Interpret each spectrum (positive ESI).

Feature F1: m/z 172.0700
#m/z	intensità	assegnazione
82.049	7
98.045	22
111.042	30
112.043	5
128.044	100	C4H6N3O2+
129.037	6
Call: Likely Metronidazole, Cc1ncc([N+](=O)[O-])n1CCO (C6H9N3O3, [M+H]+). Likely class: Azoles. Estimated probability 0.86. It comes off at 38 s.
Structure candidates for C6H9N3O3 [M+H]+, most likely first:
  Metronidazole, Cc1ncc([N+](=O)[O-])n1CCO, p=0.86
  something else, p=0.14

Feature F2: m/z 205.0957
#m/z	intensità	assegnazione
91.053	11	C7H7+
115.053	23	C9H7+
116.054	4
117.057	16
118.063	100	C8H8N+ from *c1c[nH]c2ccccc12
119.067	11
130.063	19	C9H8N+ indolylmethyl (quinolinium)
132.079	27	C9H10N+ from *Cc1c[nH]c2ccccc12
142.063	30	C10H8N+
143.071	53
144.078	37	C10H10N+
145.083	4
146.059	66	C9H8NO+
147.061	9
155.058	3
159.090	12	C10H11N2+ tryptophan immonium
170.059	20	C11H8NO+
188.070	10	C11H10NO2+
Call: Likely Tryptophan, NC(Cc1c[nH]c2ccccc12)C(=O)O (C11H12N2O2, [M+H]+). Estimated probability 0.72. It comes off at 50 s.
Structure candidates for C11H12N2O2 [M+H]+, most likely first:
  Tryptophan, NC(Cc1c[nH]c2ccccc12)C(=O)O, p=0.72
  something else, p=0.28

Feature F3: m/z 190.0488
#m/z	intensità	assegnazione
116.049	21	C8H6N+
118.062	7
134.058	5	C8H8NO+
144.042	27	C9H6NO+
145.045	7
151.021	4
162.053	100	C9H8NO2+
163.037	3
163.060	9
Call: Likely Kynurenic acid, O=C(O)c1cc(=O)c2ccccc2[nH]1 (C10H7NO3, [M+H]+). Likely class: Quinolines and derivatives. Estimated probability 0.80. It comes off at 74 s.
Structure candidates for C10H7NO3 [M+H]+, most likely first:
  Kynurenic acid, O=C(O)c1cc(=O)c2ccccc2[nH]1, p=0.80
  8-hydroxy-2-quinolinecarboxylic acid, O=C(O)c1ccc2cccc(O)c2n1, p=0.05
  something else, p=0.15

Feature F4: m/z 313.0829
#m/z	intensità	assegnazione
106.069	5	C4H12NS+
108.040	7
140.015	100	C6H6NOS+
141.019	7
148.999	9	C3H5N2O3S+
164.068	5
166.030	98
167.030	12
168.030	6	C4H10NO4S+
182.028	27	C8H8NO2S+ from *Sc1cc(NC(C)=O)ccc1O
184.044	6
198.052	7	C12H8NO2+
208.008	5
208.041	66	C10H10NO2S+
209.043	23
225.073	6	C11H13O5+
Call: Likely Acetaminophen mercapturate, CC(=O)Nc1ccc(O)c(SCC(NC(C)=O)C(=O)O)c1 (C13H16N2O5S, [M+H]+). Likely class: Carboxylic acids and derivatives. Estimated probability 0.78. It comes off at 87 s.
Structure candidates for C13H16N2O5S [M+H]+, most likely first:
  Acetaminophen mercapturate, CC(=O)Nc1ccc(O)c(SCC(NC(C)=O)C(=O)O)c1, p=0.78
  something else, p=0.22

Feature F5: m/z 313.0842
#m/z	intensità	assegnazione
108.040	4
133.051	4
140.015	100	C6H6NOS+
141.018	9
142.008	4
149.003	15	C8H5OS+
162.021	6	C5H8NO3S+ from *SCC(NC(C)=O)C(=O)O
166.030	89	C8H8NOS+
167.013	5
167.036	8
182.025	20
190.027	4
194.023	6
208.042	77	C10H10NO2S+
209.044	11
210.042	4	C6H12NO5S+
229.059	3
271.075	4	C11H15N2O4S+
Call: Likely Acetaminophen mercapturate, CC(=O)Nc1ccc(O)c(SCC(NC(C)=O)C(=O)O)c1 (C13H16N2O5S, [M+H]+). Likely class: Carboxylic acids and derivatives. Estimated probability 0.79. It comes off at 88 s.
Structure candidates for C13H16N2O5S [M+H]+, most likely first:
  Acetaminophen mercapturate, CC(=O)Nc1ccc(O)c(SCC(NC(C)=O)C(=O)O)c1, p=0.79
  something else, p=0.21

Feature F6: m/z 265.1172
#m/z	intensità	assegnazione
82.051	2
83.061	5	C4H7N2+
84.043	45	C4H6NO+
91.052	73	C7H7+ benzyl/tropylium
92.056	10
101.069	2
102.050	4
103.057	2
129.060	5
130.046	100
131.051	7
136.071	19
147.075	2
Call: Phenylacetylglutamine, NC(=O)CCC(NC(=O)Cc1ccccc1)C(=O)O; C13H16N2O4, [M+H]+. No standard was run. Likely class: Carboxylic acids and derivatives. Estimated probability 0.91. It comes off at 93 s.
Structure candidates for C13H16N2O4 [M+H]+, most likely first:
  Phenylacetylglutamine, NC(=O)CCC(NC(=O)Cc1ccccc1)C(=O)O, p=0.91
  something else, p=0.09

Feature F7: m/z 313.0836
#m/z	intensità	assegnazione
108.042	2
130.049	2
133.050	3
138.037	4	C7H8NS+
140.014	100	C6H6NOS+
141.017	9
142.013	4
149.004	7	C8H5OS+
162.018	4
166.030	79	C8H8NOS+
167.034	8
168.028	3
182.025	16
194.028	5
208.041	74	C10H10NO2S+
209.043	9
210.040	4
271.074	2
Call: Likely Acetaminophen mercapturate, CC(=O)Nc1ccc(O)c(SCC(NC(C)=O)C(=O)O)c1 (C13H16N2O5S, [M+H]+). Estimated probability 0.79. It comes off at 95 s.
Structure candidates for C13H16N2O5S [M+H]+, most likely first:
  Acetaminophen mercapturate, CC(=O)Nc1ccc(O)c(SCC(NC(C)=O)C(=O)O)c1, p=0.79
  something else, p=0.21

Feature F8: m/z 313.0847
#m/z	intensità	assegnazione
108.043	2
121.006	2
133.048	5	C5H9O4+
140.015	100	C6H6NOS+
141.018	10
142.034	3
149.004	9	C8H5OS+
162.022	5	C5H8NO3S+ from *SCC(NC(C)=O)C(=O)O
166.031	78	C8H8NOS+
167.033	10
168.026	4
182.027	17	C8H8NO2S+ from *Sc1cc(NC(C)=O)ccc1O
183.027	2
190.027	2
194.027	4
208.041	55	C10H10NO2S+
209.043	7
225.070	2
Call: Likely Acetaminophen mercapturate, CC(=O)Nc1ccc(O)c(SCC(NC(C)=O)C(=O)O)c1 (C13H16N2O5S, [M+H]+). Likely class: Carboxylic acids and derivatives. Estimated probability 0.79. It comes off at 96 s.
Structure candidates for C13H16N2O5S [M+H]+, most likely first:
  Acetaminophen mercapturate, CC(=O)Nc1ccc(O)c(SCC(NC(C)=O)C(=O)O)c1, p=0.79
  something else, p=0.21

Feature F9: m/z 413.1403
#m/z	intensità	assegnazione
110.068	4
119.033	4
136.060	100
137.066	13
162.041	80	C6H4N5O+
162.999	5	C3H3N2O6+
163.043	7
246.982	4
281.098	29	C10H13N6O4+ from *n1cnc2c(NC(=O)NC(C(=O)O)C(C)O)ncnc21
282.099	5
Call: Likely N6-Threonylcarbamoyladenosine, CC(O)C(NC(=O)Nc1ncnc2c1ncn2C1OC(CO)C(O)C1O)C(=O)O (C15H20N6O8, [M+H]+). Estimated probability 0.74. It comes off at 118 s.
Structure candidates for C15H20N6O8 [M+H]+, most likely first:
  N6-Threonylcarbamoyladenosine, CC(O)C(NC(=O)Nc1ncnc2c1ncn2C1OC(CO)C(O)C1O)C(=O)O, p=0.74
  something else, p=0.26

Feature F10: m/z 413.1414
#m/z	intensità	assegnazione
120.066	5	C4H10NO3+ from *NC(C(=O)O)C(C)O
136.060	100
137.061	6
146.060	4
162.039	66
163.045	4
201.971	4	C4N3O7+
281.099	22
282.095	4
Call: Likely N6-Threonylcarbamoyladenosine, CC(O)C(NC(=O)Nc1ncnc2c1ncn2C1OC(CO)C(O)C1O)C(=O)O (C15H20N6O8, [M+H]+). Likely class: Purine nucleosides. Estimated probability 0.75. It comes off at 124 s.
Structure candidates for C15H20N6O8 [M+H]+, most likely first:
  N6-Threonylcarbamoyladenosine, CC(O)C(NC(=O)Nc1ncnc2c1ncn2C1OC(CO)C(O)C1O)C(=O)O, p=0.75
  something else, p=0.25

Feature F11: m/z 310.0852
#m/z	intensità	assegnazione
130.045	10
147.984	6
148.052	11	C4H10N3OS+
166.021	16
181.042	100	C8H9N2OS+
182.043	11
183.044	7
278.032	5
Call: Tentative composition C13H16N3O4S+. A better scan would help confirm this. Estimated probability 0.69. It comes off at 142 s.

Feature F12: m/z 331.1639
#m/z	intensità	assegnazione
136.074	16	C8H10NO+
180.046	18
194.095	11	C14H12N+
196.110	19	C14H14N+
210.089	12	C14H12NO+
211.096	12	C11H15O4+
211.119	17
212.104	14
224.105	27	C15H14NO+
226.115	13
227.115	16	C14H15N2O+
238.112	12
239.115	77	C15H15N2O+
240.096	16
254.115	100	C16H16NO2+
255.119	12
271.138	16
299.133	11
Call: Tentative composition C18H23N2O4+. Estimated probability 0.69. It comes off at 161 s.

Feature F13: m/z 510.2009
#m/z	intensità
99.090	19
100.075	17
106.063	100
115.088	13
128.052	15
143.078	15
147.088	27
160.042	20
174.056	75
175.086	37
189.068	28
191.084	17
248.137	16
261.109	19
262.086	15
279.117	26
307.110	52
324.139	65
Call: Likely calcium adduct ion: CaC18H38N4O8S+. Estimated probability 0.54. It comes off at 175 s.

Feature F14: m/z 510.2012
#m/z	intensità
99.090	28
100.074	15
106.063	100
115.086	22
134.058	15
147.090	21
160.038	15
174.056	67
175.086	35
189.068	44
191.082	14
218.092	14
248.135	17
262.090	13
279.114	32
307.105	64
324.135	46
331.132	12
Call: Likely calcium adduct ion: CaC18H38N4O8S+. Estimated probability 0.54. It comes off at 179 s.

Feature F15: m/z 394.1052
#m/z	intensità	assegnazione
104.047	8
106.063	28
114.038	25	C5H8NS+
128.053	9	C6H10NS+
146.063	8	C6H12NOS+
147.086	8
157.076	9	C10H9N2+
160.041	79	C6H10NO2S+
162.037	9	C9H8NS+
173.063	10	C8H13O2S+
175.086	9	C10H11N2O+
218.092	100	C11H12N3O2+
219.095	15
243.040	8
270.119	8
304.109	61	C15H18N3O2S+
305.111	10
350.110	8
Call: Likely formula C17H19N3O6S ([M+H]+, ion C17H20N3O6S+). Likely class: Carboxylic acids and derivatives. Estimated probability 0.86. It comes off at 187 s.

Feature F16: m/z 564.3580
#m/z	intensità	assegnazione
87.042	7	C4H7O2+
89.057	11
100.077	4
103.041	13
106.062	6
133.084	100	C6H13O3+ from *CCOCCOCCO
134.087	12
143.080	5
160.037	8	C9H6NO2+
177.112	29	C8H17O4+ from *CCOCCOCCOCCO
178.117	5
206.083	6
221.130	5	C17H17+
226.117	5
266.170	5
287.092	4
390.982	4
547.331	15	C24H51O13+
Call: Likely dodecaethylene glycol, OCCOCCOCCOCCOCCOCCOCCOCCOCCOCCOCCOCCO (C24H50O13, [M+NH4]+). Likely class: Organooxygen compounds. Estimated probability 0.88. It comes off at 199 s.
Structure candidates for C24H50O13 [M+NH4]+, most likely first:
  dodecaethylene glycol, OCCOCCOCCOCCOCCOCCOCCOCCOCCOCCOCCOCCO, p=0.88
  something else, p=0.12

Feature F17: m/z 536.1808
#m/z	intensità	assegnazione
115.049	4	C4H7N2O2+
128.051	11	C6H10NS+
132.042	7
132.079	6	C9H10N+
143.079	100
144.082	7
147.090	8	C9H11N2+
160.041	25	C6H10NO2S+
174.057	25	C7H12NO2S+
175.084	3
201.064	5
218.090	9	C11H12N3O2+
259.069	5
261.105	3
304.110	8
333.087	5
350.115	20
351.117	4
Call: Tentatively CCN1CCN(C(=O)NC(C(=O)NC(C(=O)O)C2NC(C(=O)O)C(C)(C)S2)c2ccccc2)C(=O)C1=O or a related isomer (C23H29N5O8S, [M+H]+). Likely class: Carboxylic acids and derivatives. Estimated probability 0.69. It comes off at 217 s.
Structure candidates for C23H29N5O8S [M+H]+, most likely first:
  CCN1CCN(C(=O)NC(C(=O)NC(C(=O)O)C2NC(C(=O)O)C(C)(C)S2)c2ccccc2)C(=O)C1=O, p=0.69
  something else, p=0.31

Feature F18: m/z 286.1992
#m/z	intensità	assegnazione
85.028	100	C4H5O2+
86.028	7
107.082	5
128.057	11
129.085	6
132.042	7
132.077	8
143.080	5
144.099	10
147.092	9
158.077	7
184.169	18	C11H22NO+
199.036	15
217.051	16
227.127	9	C12H19O4+
240.067	5
258.886	5
286.202	12	precursor
Call: Tentative composition C15H28NO4+. A better scan would help confirm this. Estimated probability 0.83. It comes off at 219 s.

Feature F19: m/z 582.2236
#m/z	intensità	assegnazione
99.091	29	C5H11N2+
106.064	100	C7H8N+
115.087	26	C5H11N2O+
143.081	25	C6H11N2O2+
160.043	66	C6H10NO2S+
173.074	17	C7H13N2OS+
192.102	27
201.065	38
213.068	18
217.065	23
220.096	26	C12H14NO3+
237.124	22
241.062	18
248.137	33	C13H18N3O2+
259.072	53
263.104	17
333.092	79
379.132	17
Call: Likely formula C25H35N5O9S ([M+H]+, ion C25H36N5O9S+). Estimated probability 0.74. It comes off at 225 s.
Structure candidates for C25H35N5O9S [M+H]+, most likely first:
  CCOC(=O)C(NC(=O)C(NC(=O)NCCN(CC)C(=O)C(=O)O)c1ccccc1)C1NC(C(=O)O)C(C)(C)S1 (in silico), p=0.15
  something else, p=0.85

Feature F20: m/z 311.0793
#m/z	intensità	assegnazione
92.047	9
108.042	44
109.044	4
127.047	3
141.052	4
154.059	13	C6H8N3O2+ from *Nc1cc(OC)nc(OC)n1
155.070	6	C8H11O3+
156.010	26	C6H6NO2S+ from *S(=O)(=O)c1ccc(N)cc1
156.075	100	C6H10N3O2+ from *Nc1cc(OC)nc(OC)n1
157.013	3
157.047	4
157.079	9
173.056	13	C6H9N2O4+
218.021	10	C6H8N3O4S+ from *S(=O)(=O)Nc1cc(OC)nc(OC)n1
230.081	7
236.033	2
245.104	12	C12H13N4O2+
311.078	9	precursor
Call: Likely Sulfadimethoxine, COc1cc(NS(=O)(=O)c2ccc(N)cc2)nc(OC)n1 (C12H14N4O4S, [M+H]+). Likely class: Benzene and substituted derivatives. Estimated probability 0.78. It comes off at 228 s.
Structure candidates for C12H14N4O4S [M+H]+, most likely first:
  Sulfadimethoxine, COc1cc(NS(=O)(=O)c2ccc(N)cc2)nc(OC)n1, p=0.78
  sulphamoprine, COc1cc(OC)nc(NS(=O)(=O)c2ccc(N)cc2)n1, p=0.09
  Sulfadoxine, COc1ncnc(NS(=O)(=O)c2ccc(N)cc2)c1OC, p=0.05
  something else, p=0.08

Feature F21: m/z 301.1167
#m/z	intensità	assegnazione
197.070	26	C12H9N2O+
198.080	50
199.084	16
209.109	15
210.091	21	C14H12NO+
211.088	13	C13H11N2O+
212.093	48
213.099	68
214.101	19
225.065	27	C13H9N2O2+
226.070	88
227.074	29
227.115	21	C14H15N2O+
229.096	13	C13H13N2O2+
240.086	30
241.095	100	C14H13N2O2+
242.095	13
255.108	22	C15H15N2O2+
Call: Likely formula C16H16N2O4 ([M+H]+, ion C16H17N2O4+). Estimated probability 0.75. It comes off at 231 s.

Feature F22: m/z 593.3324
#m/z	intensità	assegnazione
164.069	1
271.141	2
285.157	2
343.163	74
344.170	100
345.174	18
346.176	3
466.231	2
467.240	2
468.245	16
469.254	12	C28H37O6+
470.258	4
591.318	4
593.333	18	precursor
Call: Likely formula C33H44N4O6 ([M+H]+, ion C33H45N4O6+). Likely class: Tetrapyrroles and derivatives. Estimated probability 0.74. It comes off at 249 s.
Structure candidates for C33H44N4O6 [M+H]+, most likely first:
  CCC1=C(C)C(Cc2[nH]c(C=C3N=C(CC4NC(=O)C(C)C4CC)C(C)=C3CCC(=O)O)c(CCC(=O)O)c2C)NC1=O (in silico), p=0.16
  something else, p=0.84

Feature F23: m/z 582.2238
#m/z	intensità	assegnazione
106.063	100	C7H8N+
107.067	10
158.079	24
159.075	12	C6H11N2O3+
160.041	25	C6H10NO2S+
173.069	11	C10H9N2O+
175.105	12
178.084	24
201.083	64
206.078	19
217.061	11
223.105	19
249.088	9
259.069	24
306.143	17
333.087	45
365.117	10
382.141	11
Call: Tentative composition C25H36N5O9S+. Estimated probability 0.69. It comes off at 254 s.

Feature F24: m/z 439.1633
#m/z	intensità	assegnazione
169.051	6
178.076	5
180.079	21
181.079	2
190.064	7	C14H8N+
192.077	11
193.085	2
206.082	10
207.090	100
208.092	14
235.096	9
258.103	3
322.132	2
339.159	4
340.165	2
348.089	2
360.130	2
375.136	3
Call: Tentatively CC(O)CCc1nc(Cl)c(CO)n1Cc1ccc(-c2ccccc2-c2nn[nH]n2)cc1 or a related isomer (C22H23ClN6O2, [M+H]+). Estimated probability 0.52. It comes off at 263 s.
Structure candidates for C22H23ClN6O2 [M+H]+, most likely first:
  CC(O)CCc1nc(Cl)c(CO)n1Cc1ccc(-c2ccccc2-c2nn[nH]n2)cc1, p=0.41
  CCCC(O)c1nc(Cl)c(CO)n1Cc1ccc(-c2ccccc2-c2nn[nH]n2)cc1, p=0.06
  something else, p=0.53

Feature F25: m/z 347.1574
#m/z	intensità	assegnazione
187.078	9
198.084	6
199.090	6
210.092	12	C14H12NO+
211.095	8	C11H15O4+
212.097	11
213.074	6	C10H13O5+
213.101	14	C13H13N2O+
226.076	13
227.115	38	C14H15N2O+
228.122	6	C11H18NO4+
240.085	16	C11H14NO5+
241.094	53	C14H13N2O2+
241.127	10
242.098	5
255.109	100
257.120	6
283.104	43	C16H15N2O3+
Call: Likely formula C18H22N2O5 ([M+H]+, ion C18H23N2O5+). Estimated probability 0.87. It comes off at 269 s.

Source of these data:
Organism or sample type: Homo sapiens
MS platform: maXis
This injection: material: plasma
Dataset: S aureus infection biomarkers
Accession: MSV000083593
